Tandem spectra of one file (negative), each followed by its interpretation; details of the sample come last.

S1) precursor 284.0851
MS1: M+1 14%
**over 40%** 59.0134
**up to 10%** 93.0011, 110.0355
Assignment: Low-mass fragments fit 110.0355 C4H4N3O-, 59.0134 C2H3O2-. Eluted at 64 s. Energy setting: 35.

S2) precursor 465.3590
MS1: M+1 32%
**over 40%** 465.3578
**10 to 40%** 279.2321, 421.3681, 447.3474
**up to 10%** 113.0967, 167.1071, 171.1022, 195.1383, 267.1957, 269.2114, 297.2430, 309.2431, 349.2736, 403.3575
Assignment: The ion is C28H49O5-. Eluted at 82 s. Energy setting: 35.
Peaks: 465.3578: C28H49O5- (precursor); 349.2736: C22H37O3-; 297.2430: C18H33O3-; 279.2321: C18H31O2-; 269.2114: C16H29O3-; 267.1957: C16H27O3-; 195.1383: C12H19O2-; 171.1022: C9H15O3-; 167.1071: C10H15O2-; 113.0967: C7H13O-

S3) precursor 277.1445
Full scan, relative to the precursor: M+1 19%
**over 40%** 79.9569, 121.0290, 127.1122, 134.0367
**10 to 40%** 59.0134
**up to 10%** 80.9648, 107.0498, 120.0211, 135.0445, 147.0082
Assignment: The ion is C16H21O4-. Likely class: Benzene and substituted derivatives. Eluted at 85 s. Energy setting: 35.
Peaks: 135.0445: C8H7O2-; 134.0367: C8H6O2-•; 127.1122: C8H15O-; 121.0290: C7H5O2-; 107.0498: C7H7O-; 59.0134: C2H3O2-

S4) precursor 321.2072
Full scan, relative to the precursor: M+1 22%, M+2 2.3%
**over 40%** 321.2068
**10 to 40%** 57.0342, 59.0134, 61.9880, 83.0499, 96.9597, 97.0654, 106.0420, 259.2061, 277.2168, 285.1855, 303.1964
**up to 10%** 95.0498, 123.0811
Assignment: The ion is C19H29O4-. Eluted at 89 s. Energy setting: 35.
Peaks: 321.2068: C19H29O4- (precursor); 285.1855: C19H25O2-; 277.2168: C18H29O2-; 259.2061: C18H27O-; 123.0811: C8H11O-; 106.0420: C7H6O-•; 97.0654: C6H9O-; 95.0498: C6H7O-; 83.0499: C5H7O-; 59.0134: C2H3O2-; 57.0342: C3H5O-

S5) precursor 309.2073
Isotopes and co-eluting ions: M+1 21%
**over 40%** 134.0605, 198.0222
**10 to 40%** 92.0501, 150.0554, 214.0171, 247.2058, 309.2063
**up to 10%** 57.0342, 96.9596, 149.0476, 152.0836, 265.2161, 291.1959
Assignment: Likely formula C18H30O4 ([M-H]-, ion C18H29O4-). Some main peaks are unassigned, so the spectrum may be mixed. Eluted at 89 s. Energy setting: 35.

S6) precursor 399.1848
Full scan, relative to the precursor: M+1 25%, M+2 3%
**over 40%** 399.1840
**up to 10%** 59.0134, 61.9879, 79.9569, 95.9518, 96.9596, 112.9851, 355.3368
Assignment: Best ion formula, uncertain: C20H31O6S-. Eluted at 90 s. Energy setting: 35.
Peaks: 399.1840: C20H31O6S- (precursor); 96.9596: HO4S-; 59.0134: C2H3O2-

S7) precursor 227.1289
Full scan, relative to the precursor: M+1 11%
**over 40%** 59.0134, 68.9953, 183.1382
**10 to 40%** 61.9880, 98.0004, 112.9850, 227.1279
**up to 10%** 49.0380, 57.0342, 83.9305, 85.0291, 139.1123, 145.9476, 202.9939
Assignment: The ion is C12H19O4-. Eluted at 91 s. Energy setting: 35.
Peaks: 227.1279: C12H19O4- (precursor); 183.1382: C11H19O2-; 139.1123: C9H15O-; 98.0004: C4H2O3-•; 85.0291: C4H5O2-; 59.0134: C2H3O2-; 57.0342: C3H5O-

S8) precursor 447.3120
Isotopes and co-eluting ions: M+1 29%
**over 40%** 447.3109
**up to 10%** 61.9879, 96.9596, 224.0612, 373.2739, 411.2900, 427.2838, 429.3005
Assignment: Best ion formula, uncertain: C27H43O5-. Eluted at 95 s. Energy setting: 35.

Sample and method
Organism: Homo sapiens
Instrument: Thermo Orbitrap Fusion Lumos Tribrid
Method: HILIC negative
Treatment: CD19 CAR T cell therapy
Material: bone marrow serum
Clinical group: leukemia, long-term responder to CD19 CAR T therapy
Time: day 28 after CAR T infusion
Run details: sample source: Bone marrow serum
Dataset: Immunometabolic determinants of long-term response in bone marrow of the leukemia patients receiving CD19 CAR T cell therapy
